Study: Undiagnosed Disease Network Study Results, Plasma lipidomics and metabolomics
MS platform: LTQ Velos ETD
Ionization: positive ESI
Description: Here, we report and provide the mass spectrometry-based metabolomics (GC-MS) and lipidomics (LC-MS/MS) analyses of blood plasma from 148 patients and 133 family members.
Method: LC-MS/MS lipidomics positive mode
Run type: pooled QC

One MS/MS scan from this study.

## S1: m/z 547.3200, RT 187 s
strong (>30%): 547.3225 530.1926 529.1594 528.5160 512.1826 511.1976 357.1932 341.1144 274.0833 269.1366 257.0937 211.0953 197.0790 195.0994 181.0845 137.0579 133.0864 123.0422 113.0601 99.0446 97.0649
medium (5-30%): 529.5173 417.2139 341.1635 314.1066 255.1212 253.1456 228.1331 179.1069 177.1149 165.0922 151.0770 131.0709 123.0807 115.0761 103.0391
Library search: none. No formula scored well. Low-mass fragments fit 165.0922 C10H13O2+, 133.0864 C6H13O3+, 131.0709 C6H11O3+, 123.0807 C8H11O+, 115.0761 C6H11O2+, 113.0601 C6H9O2+, 103.0391 C4H7O3+, 99.0446 C5H7O2+, 97.0649 C6H9O+. Possible markers: 133.0864 (polyethylene glycol unit).
